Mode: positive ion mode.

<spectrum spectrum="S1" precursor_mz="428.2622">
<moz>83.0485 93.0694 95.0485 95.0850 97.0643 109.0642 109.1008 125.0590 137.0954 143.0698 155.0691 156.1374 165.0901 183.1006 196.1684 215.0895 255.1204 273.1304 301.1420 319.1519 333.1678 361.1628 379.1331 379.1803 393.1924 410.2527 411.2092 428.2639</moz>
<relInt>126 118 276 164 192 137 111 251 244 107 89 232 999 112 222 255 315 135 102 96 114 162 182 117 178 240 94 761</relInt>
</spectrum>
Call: Best ion formula, uncertain: C22H38NO7+. Retention time: 7.1 min.
Peak assignments: 83.0485: C5H7O+; 93.0694: C7H9+; 95.0485: C6H7O+; 95.0850: C7H11+; 97.0643: C6H9O+; 109.0642: C7H9O+; 109.1008: C8H13+; 125.0590: C7H9O2+; 137.0954: C9H13O+; 143.0698: C7H11O3+; 155.0691: C8H11O3+; 156.1374: C9H18NO+; 165.0901: C10H13O2+; 183.1006: C10H15O3+; 196.1684: C12H22NO+; 215.0895: C10H15O5+; 255.1204: C13H19O5+ loss of C9H19NO2; 333.1678: C19H25O5+ loss of C3H13NO2; 428.2639: precursor

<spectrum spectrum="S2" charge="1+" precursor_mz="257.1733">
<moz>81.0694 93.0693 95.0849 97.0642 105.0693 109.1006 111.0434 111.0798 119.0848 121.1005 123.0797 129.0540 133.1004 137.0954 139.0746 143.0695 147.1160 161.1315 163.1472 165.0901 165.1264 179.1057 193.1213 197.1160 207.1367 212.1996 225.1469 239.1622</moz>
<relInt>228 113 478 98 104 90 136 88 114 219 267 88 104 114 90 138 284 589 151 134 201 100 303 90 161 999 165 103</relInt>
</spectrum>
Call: Ion C14H25O4+, likely [M+H]+ of C14H24O4; structure open. Retention time: 7.1 min.
Peak assignments: 81.0694: C6H9+ loss of C8H16O4; 93.0693: C7H9+ loss of C7H16O4; 95.0849: C7H11+ loss of C7H14O4; 97.0642: C6H9O+ loss of C8H16O3; 105.0693: C8H9+ loss of C6H16O4; 109.1006: C8H13+ loss of C6H12O4; 111.0434: C6H7O2+ loss of C8H18O2; 111.0798: C7H11O+ loss of C7H14O3; 119.0848: C9H11+ loss of C5H14O4; 121.1005: C9H13+ loss of C5H12O4; 123.0797: C8H11O+ loss of C6H14O3; 129.0540: C6H9O3+ loss of C8H16O; 133.1004: C10H13+ loss of C4H12O4; 137.0954: C9H13O+ loss of C5H12O3; 139.0746: C8H11O2+ loss of C6H14O2; 143.0695: C7H11O3+ loss of C7H14O; 147.1160: C11H15+ loss of C3H10O4; 161.1315: C12H17+ loss of C2H8O4; 163.1472: C12H19+ loss of C2H6O4; 165.1264: C11H17O+ loss of C3H8O3; 179.1057: C11H15O2+ loss of C3H10O2; 193.1213: C12H17O2+ loss of C2H8O2; 197.1160: C11H17O3+ loss of C3H8O; 207.1367: C13H19O2+ loss of CH6O2; 225.1469: C13H21O3+ loss of CH4O; 239.1622: C14H23O3+ loss of H2O

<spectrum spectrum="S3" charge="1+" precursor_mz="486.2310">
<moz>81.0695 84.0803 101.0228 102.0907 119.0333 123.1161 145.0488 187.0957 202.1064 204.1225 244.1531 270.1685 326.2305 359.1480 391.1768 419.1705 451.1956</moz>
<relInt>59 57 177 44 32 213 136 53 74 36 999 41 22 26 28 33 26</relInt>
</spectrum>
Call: Best ion formula, uncertain: C23H36NO10+. Retention time: 7.1 min.
Peak assignments: 81.0695: C6H9+; 101.0228: C4H5O3+; 123.1161: C9H15+; 145.0488: C6H9O4+; 187.0957: C9H15O4+; 202.1064: C9H16NO4+; 244.1531: C12H22NO4+; 270.1685: C14H24NO4+

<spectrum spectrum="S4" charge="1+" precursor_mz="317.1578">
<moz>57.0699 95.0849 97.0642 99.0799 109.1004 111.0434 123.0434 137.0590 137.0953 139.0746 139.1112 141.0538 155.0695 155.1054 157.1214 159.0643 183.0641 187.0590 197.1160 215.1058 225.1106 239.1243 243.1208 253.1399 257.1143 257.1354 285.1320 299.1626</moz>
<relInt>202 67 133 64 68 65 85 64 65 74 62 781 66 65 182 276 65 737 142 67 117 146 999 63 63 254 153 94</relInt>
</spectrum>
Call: Ion C15H25O7+, likely [M+H]+ of C15H24O7; structure open. Retention time: 7.2 min.
Peak assignments: 57.0699: C4H9+; 95.0849: C7H11+; 97.0642: C6H9O+; 99.0799: C6H11O+; 109.1004: C8H13+; 111.0434: C6H7O2+; 123.0434: C7H7O2+ loss of C8H18O5; 137.0590: C8H9O2+ loss of C7H16O5; 137.0953: C9H13O+ loss of C6H12O6; 139.0746: C8H11O2+ loss of C7H14O5; 139.1112: C9H15O+ loss of C6H10O6; 141.0538: C7H9O3+ loss of C8H16O4; 155.0695: C8H11O3+ loss of C7H14O4; 155.1054: C9H15O2+ loss of C6H10O5; 157.1214: C9H17O2+ loss of C6H8O5; 159.0643: C7H11O4+ loss of C8H14O3; 183.0641: C9H11O4+ loss of C6H14O3; 187.0590: C8H11O5+ loss of C7H14O2; 197.1160: C11H17O3+ loss of C4H8O4; 215.1058: C14H15O2+ loss of CH10O5; 225.1106: C12H17O4+ loss of C3H8O3; 243.1208: C12H19O5+ loss of C3H6O2; 285.1320: C14H21O6+ loss of CH4O

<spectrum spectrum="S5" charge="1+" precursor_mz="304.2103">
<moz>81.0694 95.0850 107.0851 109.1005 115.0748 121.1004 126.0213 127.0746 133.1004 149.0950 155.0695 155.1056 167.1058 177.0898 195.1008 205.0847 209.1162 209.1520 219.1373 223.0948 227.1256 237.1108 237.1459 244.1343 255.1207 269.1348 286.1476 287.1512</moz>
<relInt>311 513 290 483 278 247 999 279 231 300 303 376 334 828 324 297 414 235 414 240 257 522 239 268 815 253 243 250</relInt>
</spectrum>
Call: Best ion formula, uncertain: C15H30NO5+. This ion alone may not settle the call. Retention time: 7.2 min.
Peak assignments: 81.0694: C6H9+; 95.0850: C7H11+; 107.0851: C8H11+ loss of C7H19NO5; 109.1005: C8H13+ loss of C7H17NO5; 115.0748: C6H11O2+ loss of C9H19NO3; 121.1004: C9H13+ loss of C6H17NO5; 127.0746: C7H11O2+ loss of C8H19NO3; 133.1004: C10H13+ loss of C5H17NO5; 149.0950: C10H13O+ loss of C5H17NO4; 155.0695: C8H11O3+ loss of C7H19NO2; 155.1056: C9H15O2+ loss of C6H15NO3; 167.1058: C10H15O2+ loss of C5H15NO3; 209.1162: C12H17O3+ loss of C3H13NO2; 209.1520: C13H21O2+ loss of C2H9NO3; 219.1373: C14H19O2+ loss of CH11NO3; 227.1256: C12H19O4+ loss of C3H11NO

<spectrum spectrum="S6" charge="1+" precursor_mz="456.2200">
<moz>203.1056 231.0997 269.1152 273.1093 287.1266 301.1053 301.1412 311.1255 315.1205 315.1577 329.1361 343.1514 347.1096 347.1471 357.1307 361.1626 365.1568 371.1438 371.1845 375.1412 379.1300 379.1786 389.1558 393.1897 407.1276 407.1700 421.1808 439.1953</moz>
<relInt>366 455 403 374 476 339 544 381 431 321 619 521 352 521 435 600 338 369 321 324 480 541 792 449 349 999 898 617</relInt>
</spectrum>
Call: Ion C22H34NO9+, likely [M+NH4]+ of C22H30O9; structure open. Retention time: 7.2 min.
Peak assignments: 203.1056: C13H15O2+; 231.0997: C14H15O3+; 311.1255: C19H19O4+ loss of C3H15NO5; 315.1577: C19H23O4+ loss of C3H11NO5; 329.1361: C19H21O5+ loss of C3H13NO4; 343.1514: C20H23O5+ loss of C2H11NO4; 347.1471: C19H23O6+ loss of C3H11NO3; 357.1307: C20H21O6+ loss of C2H13NO3; 361.1626: C20H25O6+ loss of C2H9NO3; 365.1568: C19H25O7+ loss of C3H9NO2; 375.1412: C20H23O7+ loss of C2H11NO2; 393.1897: C21H29O7+ loss of CH5NO2

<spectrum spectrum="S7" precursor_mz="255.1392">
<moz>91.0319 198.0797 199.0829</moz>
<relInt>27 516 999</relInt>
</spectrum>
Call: Best ion formula, uncertain: C14H21O4+. What was isolated is the M+2 isotope of that ion. Retention time: 7.2 min.

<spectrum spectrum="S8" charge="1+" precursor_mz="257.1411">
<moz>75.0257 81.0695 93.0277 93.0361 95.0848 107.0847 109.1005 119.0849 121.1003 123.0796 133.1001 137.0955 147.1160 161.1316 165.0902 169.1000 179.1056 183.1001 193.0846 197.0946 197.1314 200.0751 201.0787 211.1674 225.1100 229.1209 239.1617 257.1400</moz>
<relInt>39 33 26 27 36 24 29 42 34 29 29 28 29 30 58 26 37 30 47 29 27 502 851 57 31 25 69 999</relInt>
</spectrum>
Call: Losses from the precursor: C4H8 to 201.0787. No confident formula. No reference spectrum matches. Retention time: 7.2 min.

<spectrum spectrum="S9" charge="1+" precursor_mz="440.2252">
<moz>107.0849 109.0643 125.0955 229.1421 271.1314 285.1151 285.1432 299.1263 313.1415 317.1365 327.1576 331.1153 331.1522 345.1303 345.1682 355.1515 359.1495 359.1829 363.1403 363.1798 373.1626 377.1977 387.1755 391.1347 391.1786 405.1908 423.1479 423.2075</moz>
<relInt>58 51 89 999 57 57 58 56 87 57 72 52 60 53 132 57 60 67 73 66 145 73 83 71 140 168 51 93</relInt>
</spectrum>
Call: Ion C22H34NO8+, likely [M+NH4]+ of C22H30O8; structure open. Retention time: 7.3 min.
Peak assignments: 107.0849: C8H11+; 109.0643: C7H9O+; 125.0955: C8H13O+; 229.1421: C12H21O4+; 313.1415: C19H21O4+ loss of C3H13NO4; 327.1576: C20H23O4+ loss of C2H11NO4; 331.1522: C19H23O5+ loss of C3H11NO3; 345.1303: C19H21O6+ loss of C3H13NO2; 345.1682: C20H25O5+ loss of C2H9NO3; 355.1515: C21H23O5+ loss of CH11NO3; 359.1829: C21H27O5+ loss of CH7NO3; 373.1626: C21H25O6+ loss of CH9NO2

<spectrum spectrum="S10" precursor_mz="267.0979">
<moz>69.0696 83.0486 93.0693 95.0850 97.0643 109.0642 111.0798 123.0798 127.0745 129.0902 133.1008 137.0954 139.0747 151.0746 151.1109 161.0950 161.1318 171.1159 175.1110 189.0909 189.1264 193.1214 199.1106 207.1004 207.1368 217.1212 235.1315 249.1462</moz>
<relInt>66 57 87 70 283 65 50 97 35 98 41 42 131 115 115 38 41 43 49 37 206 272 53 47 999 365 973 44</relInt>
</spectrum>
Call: Best ion formula, uncertain: C12H20KO4+. This ion alone may not settle the call. Some main peaks are unassigned, so the spectrum may be mixed. Retention time: 7.3 min.

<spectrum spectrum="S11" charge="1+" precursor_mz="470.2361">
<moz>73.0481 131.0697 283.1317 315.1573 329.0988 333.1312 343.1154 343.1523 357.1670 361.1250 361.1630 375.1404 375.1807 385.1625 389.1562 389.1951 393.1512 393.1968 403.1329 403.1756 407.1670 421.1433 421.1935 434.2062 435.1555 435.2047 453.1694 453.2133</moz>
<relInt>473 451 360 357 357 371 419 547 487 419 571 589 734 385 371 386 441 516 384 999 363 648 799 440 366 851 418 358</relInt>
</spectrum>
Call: The ion is C23H36NO9+. Retention time: 7.3 min.

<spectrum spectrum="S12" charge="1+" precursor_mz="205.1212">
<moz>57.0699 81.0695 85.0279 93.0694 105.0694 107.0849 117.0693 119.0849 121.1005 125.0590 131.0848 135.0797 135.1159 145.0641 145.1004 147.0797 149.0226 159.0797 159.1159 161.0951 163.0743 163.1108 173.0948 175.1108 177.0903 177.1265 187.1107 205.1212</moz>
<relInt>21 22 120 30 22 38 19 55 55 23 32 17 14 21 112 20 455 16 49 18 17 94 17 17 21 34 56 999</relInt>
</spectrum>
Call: The ion is C13H17O2+. Retention time: 7.3 min.
Peak assignments: 57.0699: C4H9+ loss of C9H8O2; 81.0695: C6H9+ loss of C7H8O2; 85.0279: C4H5O2+ loss of C9H12; 93.0694: C7H9+ loss of C6H8O2; 105.0694: C8H9+ loss of C5H8O2; 107.0849: C8H11+ loss of C5H6O2; 117.0693: C9H9+ loss of C4H8O2; 119.0849: C9H11+ loss of C4H6O2; 121.1005: C9H13+ loss of C4H4O2; 125.0590: C7H9O2+ loss of C6H8; 131.0848: C10H11+ loss of C3H6O2; 145.0641: C10H9O+ loss of C3H8O; 145.1004: C11H13+ loss of C2H4O2; 147.0797: C10H11O+ loss of C3H6O; 159.1159: C12H15+ loss of CH2O2; 163.1108: C11H15O+ loss of C2H2O; 177.0903: C11H13O2+ loss of C2H4; 177.1265: C12H17O+ loss of CO; 187.1107: C13H15O+ loss of H2O; 205.1212: precursor

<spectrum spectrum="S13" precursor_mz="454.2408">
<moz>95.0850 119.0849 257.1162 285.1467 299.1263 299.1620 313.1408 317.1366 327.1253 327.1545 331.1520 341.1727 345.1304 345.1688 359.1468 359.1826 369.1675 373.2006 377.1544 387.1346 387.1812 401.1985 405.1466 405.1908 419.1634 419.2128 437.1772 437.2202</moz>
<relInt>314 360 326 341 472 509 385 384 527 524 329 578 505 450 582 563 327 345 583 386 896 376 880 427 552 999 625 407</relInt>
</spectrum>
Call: Ion C23H36NO8+, likely [M+NH4]+ of C23H32O8; structure open. Retention time: 7.3 min.

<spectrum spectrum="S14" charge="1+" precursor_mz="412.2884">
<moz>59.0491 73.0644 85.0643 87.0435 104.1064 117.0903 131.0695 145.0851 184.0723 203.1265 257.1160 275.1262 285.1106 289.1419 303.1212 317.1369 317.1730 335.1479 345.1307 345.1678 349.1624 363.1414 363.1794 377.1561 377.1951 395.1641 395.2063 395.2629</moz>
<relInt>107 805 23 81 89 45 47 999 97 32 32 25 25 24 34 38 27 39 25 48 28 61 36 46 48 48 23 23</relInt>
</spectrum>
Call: Best ion formula, uncertain: C19H42NO8+. Retention time: 7.4 min.
Peak assignments: 59.0491: C3H7O+; 73.0644: C4H9O+; 87.0435: C4H7O2+; 104.1064: C5H14NO+; 117.0903: C6H13O2+; 131.0695: C6H11O3+; 145.0851: C7H13O3+

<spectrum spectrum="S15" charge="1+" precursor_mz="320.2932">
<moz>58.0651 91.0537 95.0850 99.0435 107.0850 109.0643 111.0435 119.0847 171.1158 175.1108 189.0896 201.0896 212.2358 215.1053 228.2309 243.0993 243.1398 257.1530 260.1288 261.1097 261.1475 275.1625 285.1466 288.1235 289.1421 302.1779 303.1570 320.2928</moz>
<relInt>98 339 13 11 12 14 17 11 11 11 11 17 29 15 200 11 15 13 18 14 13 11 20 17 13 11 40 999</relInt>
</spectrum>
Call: Ion C21H38NO+, likely [M]+ of C21H38NO; structure open. Class: Benzene and substituted derivatives. Retention time: 7.4 min.
Possible structures for C21H38NO [M]+ (probability): benzyl-(12-hydroxydodecyl)-dimethylazanium, C[N+](C)(CCCCCCCCCCCCO)Cc1ccccc1, p=0.27; benzyl-(2-hydroxydodecyl)-dimethylazanium, CCCCCCCCCCC(O)C[N+](C)(C)Cc1ccccc1, p=0.04; something else, p=0.69
Peak assignments: 58.0651: C3H8N+; 91.0537: C7H7+; 109.0643: C7H9O+; 212.2358: C14H30N+ loss of C7H8O; 228.2309: C14H30NO+ loss of C7H8; 320.2928: precursor

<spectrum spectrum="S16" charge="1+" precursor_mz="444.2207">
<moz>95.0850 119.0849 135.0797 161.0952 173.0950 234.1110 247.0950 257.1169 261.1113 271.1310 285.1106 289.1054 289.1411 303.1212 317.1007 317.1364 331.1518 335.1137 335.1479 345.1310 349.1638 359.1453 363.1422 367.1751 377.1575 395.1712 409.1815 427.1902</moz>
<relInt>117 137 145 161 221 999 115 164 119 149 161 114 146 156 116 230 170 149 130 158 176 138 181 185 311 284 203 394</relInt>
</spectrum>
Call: The ion is C21H34NO9+. This scan alone may not settle the call. Retention time: 7.4 min.
Peak assignments: 95.0850: C7H11+; 119.0849: C9H11+; 135.0797: C9H11O+; 161.0952: C11H13O+; 173.0950: C12H13O+; 234.1110: C13H16NO3+; 317.1364: C18H21O5+ loss of C3H13NO4; 331.1518: C19H23O5+ loss of C2H11NO4; 335.1479: C18H23O6+ loss of C3H11NO3; 345.1310: C19H21O6+ loss of C2H13NO3; 363.1422: C19H23O7+ loss of C2H11NO2; 377.1575: C20H25O7+ loss of CH9NO2

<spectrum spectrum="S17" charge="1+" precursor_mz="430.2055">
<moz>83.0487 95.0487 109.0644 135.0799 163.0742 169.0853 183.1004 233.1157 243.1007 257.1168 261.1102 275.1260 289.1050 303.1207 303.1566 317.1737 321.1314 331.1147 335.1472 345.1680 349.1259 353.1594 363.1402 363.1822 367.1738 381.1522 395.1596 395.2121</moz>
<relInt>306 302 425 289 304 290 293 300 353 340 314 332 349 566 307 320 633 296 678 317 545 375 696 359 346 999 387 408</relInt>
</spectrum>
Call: Best ion formula, uncertain: C20H32NO9+. This ion alone may not settle the call. Retention time: 7.4 min.
Peak assignments: 83.0487: C5H7O+; 95.0487: C6H7O+; 109.0644: C7H9O+; 135.0799: C9H11O+; 163.0742: C10H11O2+; 169.0853: C9H13O3+; 183.1004: C10H15O3+; 233.1157: C14H17O3+ loss of C6H15NO6; 303.1207: C17H19O5+ loss of C3H13NO4; 303.1566: C18H23O4+ loss of C2H9NO5; 317.1737: C19H25O4+ loss of CH7NO5; 321.1314: C17H21O6+ loss of C3H11NO3; 335.1472: C18H23O6+ loss of C2H9NO3; 349.1259: C18H21O7+ loss of C2H11NO2; 367.1738: C19H27O7+ loss of CH5NO2; 381.1522: C19H25O8+ loss of CH7NO

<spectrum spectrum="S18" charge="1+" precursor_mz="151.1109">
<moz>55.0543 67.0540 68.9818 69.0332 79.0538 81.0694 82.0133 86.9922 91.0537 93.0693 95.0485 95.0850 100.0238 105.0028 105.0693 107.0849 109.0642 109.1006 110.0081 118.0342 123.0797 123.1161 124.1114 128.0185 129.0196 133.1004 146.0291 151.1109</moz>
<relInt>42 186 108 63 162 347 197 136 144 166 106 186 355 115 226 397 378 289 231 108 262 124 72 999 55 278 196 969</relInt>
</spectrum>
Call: Ion C10H15O+, likely [M+H]+ of C10H14O; structure open. Retention time: 7.4 min.
Possible structures for C10H14O [M+H]+ (probability): Carvacrol, Cc1ccc(C(C)C)cc1O, p=0.08; 1s-(-)-Verbenone, CC1=CC(=O)C2CC1C2(C)C, p=0.08; 4-Isopropyl-3-methylphenol, Cc1cc(O)ccc1C(C)C, p=0.06; something else, p=0.78
Peak assignments: 55.0543: C4H7+ loss of C6H8O; 67.0540: C5H7+ loss of C5H8O; 69.0332: C4H5O+ loss of C6H10; 79.0538: C6H7+ loss of C4H8O; 81.0694: C6H9+ loss of C4H6O; 91.0537: C7H7+ loss of C3H8O; 93.0693: C7H9+ loss of C3H6O; 95.0485: C6H7O+ loss of C4H8; 95.0850: C7H11+ loss of C3H4O; 105.0693: C8H9+ loss of C2H6O; 107.0849: C8H11+ loss of C2H4O; 109.0642: C7H9O+ loss of C3H6; 109.1006: C8H13+ loss of C2H2O; 123.0797: C8H11O+ loss of C2H4; 123.1161: C9H15+ loss of CO; 133.1004: C10H13+ loss of H2O; 151.1109: precursor

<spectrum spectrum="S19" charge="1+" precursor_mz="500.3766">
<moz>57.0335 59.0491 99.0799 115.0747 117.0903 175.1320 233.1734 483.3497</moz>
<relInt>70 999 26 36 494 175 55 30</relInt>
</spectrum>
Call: Likely PPG (8), CC(O)COC(C)COC(C)COC(C)COC(C)COC(C)COC(C)COC(C)CO (C24H50O9, [M+NH4]+). Class: Organooxygen compounds. Retention time: 7.4 min.
Possible structures for C24H50O9 [M+NH4]+ (probability): PPG (8), CC(O)COC(C)COC(C)COC(C)COC(C)COC(C)COC(C)COC(C)CO, p=0.72; CC(O)COC(C)COC(C)COC(C)COCC(C)OCC(C)OCC(C)OCC(C)O, p=0.06; something else, p=0.22
Peak assignments: 57.0335: C3H5O+; 59.0491: C3H7O+; 117.0903: C6H13O2+; 175.1320: C9H19O3+; 233.1734: C12H25O4+

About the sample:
Source given for the study: environmental samples
Extract: PPL solid-phase extraction
Method: laboratory 30
Material: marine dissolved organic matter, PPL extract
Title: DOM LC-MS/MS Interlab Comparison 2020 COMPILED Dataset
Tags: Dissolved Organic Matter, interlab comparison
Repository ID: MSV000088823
